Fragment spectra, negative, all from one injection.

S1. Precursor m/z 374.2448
59.014/250 [C2H3O2-]  61.988/196  101.061/14 [C5H9O2-]  174.992/60  189.102/6  217.003/126  232.109/125 [C12H14N3O2-]  232.132/5  289.179/23  290.187/39 [C16H24N3O2- loss of C5H8O]  316.167/21 [C17H22N3O3- loss of C4H10]  318.183/6  358.215/15  374.245/999 [C21H32N3O3- (precursor)]
Annotation: Best ion formula, uncertain: C21H32N3O3-. Confidence 0.80. Energy setting: 27.5.

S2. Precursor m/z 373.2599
59.014/999 [C2H3O2-]
Annotation: Ion C20H37O6-, likely [M-H]- of C20H38O6; structure open. Confidence 0.71. Energy setting: 27.5.
Structure candidates for C19H36O4 [M+HCOO]-, most likely first: Avocadene 1-acetate, C=CCCCCCCCCCCCC(O)CC(O)COC(C)=O: 0.14; other: 0.86

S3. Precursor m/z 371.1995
59.014/999 [C2H3O2-]  121.029/434 [C7H5O2-]  146.959/276  167.194/187  209.046/245  267.066/189  371.198/901 [C20H32ClO4- (precursor)]
Annotation: Best ion formula, uncertain: C20H32ClO4-. Confidence 0.86. Energy setting: 27.5.

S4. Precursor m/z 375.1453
59.014/38  93.034/41 [C6H5O-]  121.029/144 [C7H5O2-]  122.037/91  146.037/67  147.045/23  149.024/999 [C8H5O3-]  150.032/569 [C8H6O3-•]  161.061/20  164.048/218 [C9H8O3-•]  165.056/508 [C9H9O3-]  179.072/64 [C10H11O3-]  180.043/34  195.066/185 [C10H11O4-]  217.004/26  283.097/24  312.101/227 [C18H16O5-•]  327.124/604 [C19H19O5- loss of CH4O2]
Annotation: [M-H]- of C20H24O7; best candidate, uncertain: COc1cc(C(O)C(CO)Oc2ccc(C=CCO)cc2OC)ccc1O. Confidence 0.52. Energy setting: 27.5.
Structure candidates for C20H24O7 [M-H]-, most likely first: COc1cc(C(O)C(CO)Oc2ccc(C=CCO)cc2OC)ccc1O: 0.52; COc1cc(C=CCO)ccc1Oc1ccc(C(O)C(O)CO)cc1OC: 0.05; COc1cc(C(O)C(CO)Oc2cccc(OC)c2C=CCO)ccc1O: 0.05; other: 0.38

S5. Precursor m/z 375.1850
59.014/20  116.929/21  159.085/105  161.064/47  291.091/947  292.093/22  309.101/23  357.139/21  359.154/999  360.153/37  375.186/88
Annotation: Formula candidates: C18H31O6S- 0.11. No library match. Energy setting: 27.5.

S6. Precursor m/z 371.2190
59.014/13  81.035/158 [C5H5O-]  83.050/637 [C5H7O-]  100.077/200 [C5H10NO-]  126.056/15  130.088/13  199.182/150 [C11H23N2O-]  225.161/146 [C12H21N2O2-]  226.145/13  243.172/378 [C12H23N2O3- (*NCCCCCCNC(=O)CCCCC(=O)O)]  269.151/33 [C13H21N2O4- (*C(=O)NCCCCCCNC(=O)CCCCC(=O)O)]  309.219/17  353.208/117 [C18H29N2O5- loss of H2O]  371.219/999 [C18H31N2O6- (precursor)]
Annotation: Likely O=C(O)CCCCC(=O)NCCCCCCNC(=O)CCCCC(=O)O (C18H32N2O6, [M-H]-). Confidence 0.78. Energy setting: 27.5.
Structure candidates for C18H32N2O6 [M-H]-, most likely first: O=C(O)CCCCC(=O)NCCCCCCNC(=O)CCCCC(=O)O: 0.78; other: 0.22

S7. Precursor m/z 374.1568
66.035/46 [C4H4N-]  82.030/129 [C4H4NO-]  103.920/29  110.025/517 [C5H4NO2-]  111.020/150 [C4H3N2O2-]  122.025/49 [C6H4NO2-]  128.035/101 [C5H6NO3-]  130.051/31  130.087/999 [C6H12NO2-]  131.035/30  140.035/57 [C6H6NO3-]  152.035/99 [C7H6NO3-]  153.030/41 [C6H5N2O3-]  180.066/57 [C9H10NO3-]  200.057/184 [C8H10NO5-]  243.062/832 [C9H11N2O6-]
Annotation: Best ion formula, uncertain: C15H24N3O8-. Confidence 0.51. Energy setting: 27.5.

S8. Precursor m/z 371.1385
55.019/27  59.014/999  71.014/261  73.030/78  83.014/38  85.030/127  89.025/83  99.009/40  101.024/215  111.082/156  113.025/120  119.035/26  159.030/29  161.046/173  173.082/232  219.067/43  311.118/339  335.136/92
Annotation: Losses from the precursor: C2H4O2 to 311.118. Fragments with one fitting formula: 173.082 C8H13O4-, 161.046 C6H9O5-, 113.025 C5H5O3-, 111.082 C7H11O-, 101.024 C4H5O3-, 89.025 C3H5O3-, 85.030 C4H5O2-, 73.030 C3H5O2-, 71.014 C3H3O2-, 59.014 C2H3O2-. Formula candidates: C14H27O9S- 0.14; C15H23N4O5S- 0.08. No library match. Energy setting: 27.5.

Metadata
Source given for the study: Manihot esculenta
Instrument: Q Exactive
Dataset: Reference metabolome of Manihot esculenta, several tissues, redundant spectra removed
